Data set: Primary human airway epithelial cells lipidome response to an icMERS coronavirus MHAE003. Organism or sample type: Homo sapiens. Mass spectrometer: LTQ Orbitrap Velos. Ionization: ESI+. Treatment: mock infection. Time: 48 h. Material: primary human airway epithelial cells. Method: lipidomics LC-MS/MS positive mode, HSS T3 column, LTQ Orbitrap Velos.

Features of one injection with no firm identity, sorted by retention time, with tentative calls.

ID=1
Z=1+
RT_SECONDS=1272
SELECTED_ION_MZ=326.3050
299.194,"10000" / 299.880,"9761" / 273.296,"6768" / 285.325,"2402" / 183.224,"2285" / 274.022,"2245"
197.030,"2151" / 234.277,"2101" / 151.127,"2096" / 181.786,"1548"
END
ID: Ion formula C20H40NO2+; adduct and structure open. Much of the strong signal is not assigned to this ion.

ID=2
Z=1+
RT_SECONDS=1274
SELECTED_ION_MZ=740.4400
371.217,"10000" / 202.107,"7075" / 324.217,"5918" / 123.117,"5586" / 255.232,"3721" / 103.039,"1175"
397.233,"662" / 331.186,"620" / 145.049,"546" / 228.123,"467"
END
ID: By mass alone: 123.117 C9H15+, 103.039 C4H7O3+.

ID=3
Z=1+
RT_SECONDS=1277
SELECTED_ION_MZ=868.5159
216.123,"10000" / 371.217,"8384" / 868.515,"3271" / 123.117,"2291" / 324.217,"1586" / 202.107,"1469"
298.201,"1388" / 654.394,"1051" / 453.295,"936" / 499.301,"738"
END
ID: By mass alone: 123.117 C9H15+.

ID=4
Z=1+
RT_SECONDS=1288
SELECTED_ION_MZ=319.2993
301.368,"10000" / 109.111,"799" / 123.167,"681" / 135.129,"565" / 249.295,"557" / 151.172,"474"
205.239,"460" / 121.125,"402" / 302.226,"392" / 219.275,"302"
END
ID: Ion formula C22H39O+; adduct and structure open. This scan alone may not settle the call. Much of the strong signal is not assigned to this ion.

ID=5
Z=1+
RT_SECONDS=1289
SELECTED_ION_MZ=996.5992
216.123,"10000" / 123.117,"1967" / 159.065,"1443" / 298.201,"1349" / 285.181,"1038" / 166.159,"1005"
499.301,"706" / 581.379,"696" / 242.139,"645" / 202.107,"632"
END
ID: By mass alone: 166.159 C11H20N+, 123.117 C9H15+.

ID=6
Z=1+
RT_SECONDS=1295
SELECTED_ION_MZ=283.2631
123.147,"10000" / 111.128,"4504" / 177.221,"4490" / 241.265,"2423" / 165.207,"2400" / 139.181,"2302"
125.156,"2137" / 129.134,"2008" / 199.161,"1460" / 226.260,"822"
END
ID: Best ion formula, uncertain: C18H35O2+. Much of the strong signal is not assigned to this ion.

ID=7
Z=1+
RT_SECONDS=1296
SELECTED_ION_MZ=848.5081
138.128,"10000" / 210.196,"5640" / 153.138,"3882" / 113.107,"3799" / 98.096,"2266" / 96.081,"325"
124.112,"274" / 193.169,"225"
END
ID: By mass alone: 153.138 C9H17N2+, 138.128 C9H16N+, 113.107 C6H13N2+, 98.096 C6H12N+.

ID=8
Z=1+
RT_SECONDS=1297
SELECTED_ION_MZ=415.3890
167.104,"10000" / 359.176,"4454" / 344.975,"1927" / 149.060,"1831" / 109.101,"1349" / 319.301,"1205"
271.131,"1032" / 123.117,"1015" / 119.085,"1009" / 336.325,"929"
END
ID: By mass alone: 123.117 C9H15+, 119.085 C9H11+, 109.101 C8H13+.

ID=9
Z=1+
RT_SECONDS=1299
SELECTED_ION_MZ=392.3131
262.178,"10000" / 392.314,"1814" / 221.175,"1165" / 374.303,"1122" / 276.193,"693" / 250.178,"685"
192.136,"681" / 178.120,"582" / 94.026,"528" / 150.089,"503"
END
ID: Neutral losses: H2O to 374.303. Ranked ion formulas (unconfirmed): C22H43NNaO3+ (97% of fragment height).

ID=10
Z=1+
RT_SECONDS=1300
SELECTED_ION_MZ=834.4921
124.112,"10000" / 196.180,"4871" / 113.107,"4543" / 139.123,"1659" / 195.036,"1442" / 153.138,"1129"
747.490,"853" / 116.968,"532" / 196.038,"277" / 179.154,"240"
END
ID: By mass alone: 153.138 C9H17N2+, 139.123 C8H15N2+, 124.112 C8H14N+, 113.107 C6H13N2+.

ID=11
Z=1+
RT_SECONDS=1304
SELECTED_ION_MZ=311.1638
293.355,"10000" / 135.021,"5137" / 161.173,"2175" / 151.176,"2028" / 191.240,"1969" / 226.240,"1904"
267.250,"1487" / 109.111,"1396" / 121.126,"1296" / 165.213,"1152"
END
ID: Ion formula C20H23O3+; adduct and structure open. This scan alone may not settle the call. Much of the strong signal is not assigned to this ion.

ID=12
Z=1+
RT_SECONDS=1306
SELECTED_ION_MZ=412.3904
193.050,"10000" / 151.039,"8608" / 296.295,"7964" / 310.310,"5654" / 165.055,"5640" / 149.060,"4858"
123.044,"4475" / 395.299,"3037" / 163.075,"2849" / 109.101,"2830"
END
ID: By mass alone: 109.101 C8H13+.

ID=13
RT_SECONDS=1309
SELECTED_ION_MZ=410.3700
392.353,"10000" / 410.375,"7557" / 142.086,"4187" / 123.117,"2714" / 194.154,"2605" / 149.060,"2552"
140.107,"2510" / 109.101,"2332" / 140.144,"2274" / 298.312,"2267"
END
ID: By mass alone: 140.144 C9H18N+, 123.117 C9H15+, 109.101 C8H13+.

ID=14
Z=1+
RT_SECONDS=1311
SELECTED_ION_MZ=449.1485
337.023,"10000" C11H15O8P2+ / 393.086,"5918" C15H23O8P2+ / 260.992,"4126" C5H11O8P2+ / 147.117,"1432" C11H15+ / 255.231,"1349" C16H31O2+ / 109.101,"1277" C8H13+
123.117,"1259" C9H15+ / 449.150,"1102" precursor / 137.096,"1022" C9H13O+ / 149.059,"760" C9H9O2+
END
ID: Best ion formula, uncertain: C19H31O8P2+. Estimated probability 0.72.
Candidates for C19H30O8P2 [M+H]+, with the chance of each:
CC(C)(C)c1ccc(OP2(=O)OCC3(COP(=O)(O)OC3)CO2)c(C(C)(C)C)c1 (0.30)
other (0.70)

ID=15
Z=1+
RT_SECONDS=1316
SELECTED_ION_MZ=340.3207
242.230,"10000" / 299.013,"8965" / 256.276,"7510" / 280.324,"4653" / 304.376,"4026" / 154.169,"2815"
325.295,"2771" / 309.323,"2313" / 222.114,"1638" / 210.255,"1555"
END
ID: Ion formula C21H42NO2+; adduct and structure open. This scan alone may not settle the call. Much of the strong signal is not assigned to this ion.
